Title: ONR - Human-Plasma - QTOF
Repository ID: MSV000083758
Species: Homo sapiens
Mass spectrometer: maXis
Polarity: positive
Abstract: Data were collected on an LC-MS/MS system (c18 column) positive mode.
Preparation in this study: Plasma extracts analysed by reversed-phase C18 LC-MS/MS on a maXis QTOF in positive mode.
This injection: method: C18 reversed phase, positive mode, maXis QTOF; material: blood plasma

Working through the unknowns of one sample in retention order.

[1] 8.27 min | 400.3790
intense, above 30% of base peak: 311.2949 [C20H39O2+ (loss of C4H11NO)] | moderate, 5-30%: 312.2977 / 400.3777 [precursor] | faint, below 5%: 81.0696 / 133.9728 / 283.2616 / 313.2986
-> Best ion formula, uncertain: C24H50NO3+. Confidence 0.86.
Chance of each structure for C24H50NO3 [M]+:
- 2-hydroxyethyl-dimethyl-(2-octadecanoyloxyethyl)azanium, CCCCCCCCCCCCCCCCCC(=O)OCC[N+](C)(C)CCO (0.45)
- other (0.55)

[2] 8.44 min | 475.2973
intense, above 30% of base peak: 251.0474 [C12H12O4P+] / 307.1110 [C16H20O4P+ (loss of C12H24)] / 363.1718 [C20H28O4P+ (loss of C8H16)] | moderate, 5-30%: 252.0516 / 308.1126 / 364.1751 / 365.1759 / 419.2300 | faint, below 5%: 109.0997 / 147.1179 [C11H15+] / 195.0998 / 313.2720 / 331.2144 / 473.3460
-> Ion C28H44O4P+, likely [M+H]+ of C28H43O4P; structure open. Class: Organic phosphoric acids and derivatives. Confidence 0.90.
Chance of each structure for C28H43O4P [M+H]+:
- bis(2,4-ditert-butylphenyl) hydrogen phosphate, CC(C)(C)c1ccc(OP(=O)(O)Oc2ccc(C(C)(C)C)cc2C(C)(C)C)c(C(C)(C)C)c1 (0.30)
- bis(2,6-ditert-butylphenyl) hydrogen phosphate, CC(C)(C)c1cccc(C(C)(C)C)c1OP(=O)(O)Oc1c(C(C)(C)C)cccc1C(C)(C)C (0.07)
- CC(C)(C)CC(C)(C)c1ccc(OP(=O)(O)Oc2ccc(C(C)(C)CC(C)(C)C)cc2)cc1 (0.04)
- bis(3,5-ditert-butylphenyl) hydrogen phosphate, CC(C)(C)c1cc(OP(=O)(O)Oc2cc(C(C)(C)C)cc(C(C)(C)C)c2)cc(C(C)(C)C)c1 (0.03)
- other (0.56)

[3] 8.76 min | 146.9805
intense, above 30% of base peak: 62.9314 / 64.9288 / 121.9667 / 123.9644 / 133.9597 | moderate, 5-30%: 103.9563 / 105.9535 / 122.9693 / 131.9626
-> Reads as inorganic or metal-containing ion. Confidence 0.80.

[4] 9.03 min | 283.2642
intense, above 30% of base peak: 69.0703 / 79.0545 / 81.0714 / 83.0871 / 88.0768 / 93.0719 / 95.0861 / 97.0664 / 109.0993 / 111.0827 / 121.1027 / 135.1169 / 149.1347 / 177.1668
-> Composition C18H35O2+; not identified further. This scan alone may not settle the call. Some main peaks are unassigned, so the spectrum may be mixed.

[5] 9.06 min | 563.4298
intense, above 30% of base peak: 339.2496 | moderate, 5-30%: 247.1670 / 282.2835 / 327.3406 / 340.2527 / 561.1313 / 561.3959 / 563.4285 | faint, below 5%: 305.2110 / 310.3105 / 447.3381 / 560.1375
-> Best ion formula, uncertain: C32H60NaO6+. This scan alone may not settle the call.

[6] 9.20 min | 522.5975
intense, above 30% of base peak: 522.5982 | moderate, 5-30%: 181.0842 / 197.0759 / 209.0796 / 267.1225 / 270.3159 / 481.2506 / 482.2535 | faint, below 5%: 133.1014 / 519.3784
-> Best ion formula, uncertain: C36H76N+.

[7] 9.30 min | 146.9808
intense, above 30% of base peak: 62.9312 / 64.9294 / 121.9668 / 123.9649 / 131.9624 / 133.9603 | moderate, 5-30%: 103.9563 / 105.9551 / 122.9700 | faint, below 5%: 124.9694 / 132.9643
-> Reads as inorganic or metal-containing ion. Confidence 0.80.

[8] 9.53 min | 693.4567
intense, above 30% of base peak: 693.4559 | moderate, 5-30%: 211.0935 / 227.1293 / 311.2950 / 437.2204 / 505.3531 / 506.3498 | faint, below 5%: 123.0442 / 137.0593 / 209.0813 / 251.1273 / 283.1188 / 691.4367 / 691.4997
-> Composition C37H66NaO10+; not identified further. This scan alone may not settle the call.

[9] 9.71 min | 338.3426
intense, above 30% of base peak: 83.0868 / 93.0708 [C7H9+] / 95.0865 [C7H11+] / 97.0659 [C6H9O+] / 97.1021 [C7H13+] / 100.0768 [C5H10NO+] / 107.0865 [C8H11+] / 109.1019 [C8H13+] / 114.0922 [C6H12NO+] / 121.1017 [C9H13+] / 135.1173 [C10H15+] / 149.1328 [C11H17+ (loss of C11H27NO)] / 321.3161 [C22H41O+ (loss of NH3)] / 338.3417 [precursor]
-> Ion C22H44NO+, likely [M+H]+ of C22H43NO; structure open. Class: Fatty Acyls. Confidence 0.97.

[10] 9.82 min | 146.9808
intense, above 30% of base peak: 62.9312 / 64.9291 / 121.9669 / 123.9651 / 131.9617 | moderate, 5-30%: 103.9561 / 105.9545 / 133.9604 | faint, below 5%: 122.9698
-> Reads as inorganic or metal-containing ion. Confidence 0.80.

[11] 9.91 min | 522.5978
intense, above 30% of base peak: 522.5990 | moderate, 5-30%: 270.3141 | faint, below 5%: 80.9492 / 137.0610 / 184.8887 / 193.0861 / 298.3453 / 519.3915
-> Best ion formula, uncertain: C36H76N+.

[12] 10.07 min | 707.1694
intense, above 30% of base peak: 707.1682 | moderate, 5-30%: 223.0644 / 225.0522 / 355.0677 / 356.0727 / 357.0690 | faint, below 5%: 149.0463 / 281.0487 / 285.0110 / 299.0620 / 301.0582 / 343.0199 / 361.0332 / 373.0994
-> Small ions: 149.0463 C6H5N4O+.

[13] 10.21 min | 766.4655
intense, above 30% of base peak: 766.4659 [precursor] | moderate, 5-30%: 123.0465 / 161.0973 [C11H13O+] / 181.0842 [C6H9N6O+] / 255.1154 / 265.0995 / 271.1128 [C20H15O+] / 339.1090 [C17H15N4O4+] / 357.1531 [C27H19N+•] / 421.2168 [C30H29O2+] / 654.3345 / 655.3298
-> Tentatively Iscotrizinol, CCCCC(CC)COC(=O)c1ccc(Nc2nc(Nc3ccc(C(=O)NC(C)(C)C)cc3)nc(Nc3ccc(C(=O)OCC(CC)CCCC)cc3)n2)cc1 (C44H59N7O5, [M+H]+). Class: Benzene and substituted derivatives. Confidence 0.62.
Chance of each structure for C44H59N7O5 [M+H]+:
- Iscotrizinol, CCCCC(CC)COC(=O)c1ccc(Nc2nc(Nc3ccc(C(=O)NC(C)(C)C)cc3)nc(Nc3ccc(C(=O)OCC(CC)CCCC)cc3)n2)cc1 (0.62)
- other (0.38)

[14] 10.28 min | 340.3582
intense, above 30% of base peak: 340.3578 [precursor] | moderate, 5-30%: 88.0772 / 95.0866 [C7H11+] / 149.1332 [C11H17+ (loss of C11H29NO)] | faint, below 5%: 74.0637 / 80.9489 / 100.0766 [C5H10NO+] / 102.0920 [C5H12NO+] / 116.1081 [C6H14NO+] / 123.0799 / 130.1239 [C7H16NO+] / 135.1205 / 200.2022 [C12H26NO+ (loss of C10H20)] / 338.3423
-> Best ion formula, uncertain: C22H46NO+. Confidence 0.64.
Chance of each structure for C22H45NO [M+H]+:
- Docosanamide, CCCCCCCCCCCCCCCCCCCCCC(N)=O (0.29)
- other (0.71)

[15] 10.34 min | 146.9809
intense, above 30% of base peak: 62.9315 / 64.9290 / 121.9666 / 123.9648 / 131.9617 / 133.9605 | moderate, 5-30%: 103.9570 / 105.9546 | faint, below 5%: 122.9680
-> Reads as inorganic or metal-containing ion. Confidence 0.80.

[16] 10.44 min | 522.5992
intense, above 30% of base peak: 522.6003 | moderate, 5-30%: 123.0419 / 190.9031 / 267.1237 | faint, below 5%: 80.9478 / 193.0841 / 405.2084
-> Best ion formula, uncertain: C36H76N+. This scan alone may not settle the call.

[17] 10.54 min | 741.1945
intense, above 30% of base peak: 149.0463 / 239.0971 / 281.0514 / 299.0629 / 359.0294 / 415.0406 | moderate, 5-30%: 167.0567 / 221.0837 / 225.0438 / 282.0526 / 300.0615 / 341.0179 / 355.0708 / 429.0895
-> Small ions: 167.0567 C6H7N4O2+, 149.0463 C6H5N4O+.

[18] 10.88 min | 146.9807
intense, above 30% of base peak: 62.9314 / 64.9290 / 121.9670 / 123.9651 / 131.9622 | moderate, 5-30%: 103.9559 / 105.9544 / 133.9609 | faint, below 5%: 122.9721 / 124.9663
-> Reads as inorganic or metal-containing ion. Confidence 0.80.

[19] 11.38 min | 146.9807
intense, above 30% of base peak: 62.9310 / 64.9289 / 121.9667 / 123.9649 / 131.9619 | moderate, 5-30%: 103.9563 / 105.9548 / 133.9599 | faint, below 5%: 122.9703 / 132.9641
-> Reads as inorganic or metal-containing ion. Confidence 0.80.

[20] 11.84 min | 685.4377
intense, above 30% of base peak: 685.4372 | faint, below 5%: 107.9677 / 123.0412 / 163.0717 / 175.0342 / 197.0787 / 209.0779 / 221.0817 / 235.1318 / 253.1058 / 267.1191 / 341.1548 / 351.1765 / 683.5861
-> Best ion formula, uncertain: C42H63NaO4P+. Another ion of the same compound would help confirm this.

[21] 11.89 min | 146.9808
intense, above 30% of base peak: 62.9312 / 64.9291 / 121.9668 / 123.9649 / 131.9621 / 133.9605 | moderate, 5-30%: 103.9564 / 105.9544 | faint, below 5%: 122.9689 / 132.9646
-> Reads as inorganic or metal-containing ion. Confidence 0.80.

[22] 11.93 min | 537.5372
intense, above 30% of base peak: 282.2799 [C18H36NO+] | moderate, 5-30%: 281.2961 [C18H37N2+] / 283.2839 / 299.3065 [C18H39N2O+] | faint, below 5%: 300.3099 / 537.5344 [precursor]
-> [M+H]+ of C34H68N2O2; a weak lead is N-[2-(hexadecanoylamino)ethyl]hexadecanamide, CCCCCCCCCCCCCCCC(=O)NCCNC(=O)CCCCCCCCCCCCCCC or something close to it. Class: Fatty Acyls. Confidence 0.68.
Chance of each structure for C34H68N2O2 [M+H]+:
- N-[2-(hexadecanoylamino)ethyl]hexadecanamide, CCCCCCCCCCCCCCCC(=O)NCCNC(=O)CCCCCCCCCCCCCCC (0.68)
- other (0.32)

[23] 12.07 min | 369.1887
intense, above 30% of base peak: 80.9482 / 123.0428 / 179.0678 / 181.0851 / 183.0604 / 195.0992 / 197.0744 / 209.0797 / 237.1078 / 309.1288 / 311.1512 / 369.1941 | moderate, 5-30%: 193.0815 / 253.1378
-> Composition C17H30NaO7+; not identified further. This scan alone may not settle the call.

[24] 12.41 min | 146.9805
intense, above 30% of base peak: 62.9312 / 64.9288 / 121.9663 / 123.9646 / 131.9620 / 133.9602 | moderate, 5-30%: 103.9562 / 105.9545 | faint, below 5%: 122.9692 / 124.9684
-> Reads as inorganic or metal-containing ion. Confidence 0.80.

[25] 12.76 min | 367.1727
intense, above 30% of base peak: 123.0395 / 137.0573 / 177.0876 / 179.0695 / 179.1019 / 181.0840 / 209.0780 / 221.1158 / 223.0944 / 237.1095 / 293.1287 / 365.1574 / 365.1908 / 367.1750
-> Best ion formula, uncertain: C17H28NaO7+. This scan alone may not settle the call.

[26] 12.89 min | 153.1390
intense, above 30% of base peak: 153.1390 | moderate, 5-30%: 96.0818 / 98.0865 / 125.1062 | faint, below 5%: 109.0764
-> Composition C9H17N2+; not identified further. This scan alone may not settle the call.

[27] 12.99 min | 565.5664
intense, above 30% of base peak: 282.2789 [C18H36NO+] / 310.3107 [C20H40NO+] | moderate, 5-30%: 281.2949 [C18H37N2+] / 283.2827 / 299.3053 [C18H39N2O+] / 309.3263 [C20H41N2+] / 311.3135 / 327.3365 / 328.3382 / 565.5652 [precursor] | faint, below 5%: 284.2914 / 300.3093 / 312.3174 / 563.3786
-> [M+H]+ of C36H72N2O2; a weak lead is N-[2-(hexadecanoylamino)ethyl]octadecanamide, CCCCCCCCCCCCCCCCCC(=O)NCCNC(=O)CCCCCCCCCCCCCCC or something close to it. Class: Fatty Acyls. Confidence 0.58.
Chance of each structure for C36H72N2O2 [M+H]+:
- N-[2-(hexadecanoylamino)ethyl]octadecanamide, CCCCCCCCCCCCCCCCCC(=O)NCCNC(=O)CCCCCCCCCCCCCCC (0.58)
- other (0.42)

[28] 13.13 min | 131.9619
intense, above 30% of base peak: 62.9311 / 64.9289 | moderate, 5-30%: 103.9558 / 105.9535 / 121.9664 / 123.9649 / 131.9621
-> Reads as inorganic or metal-containing ion. Confidence 0.80.

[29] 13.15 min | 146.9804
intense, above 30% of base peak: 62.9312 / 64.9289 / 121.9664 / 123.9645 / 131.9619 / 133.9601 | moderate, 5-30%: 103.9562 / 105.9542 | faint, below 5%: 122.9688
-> Reads as inorganic or metal-containing ion. Confidence 0.80.
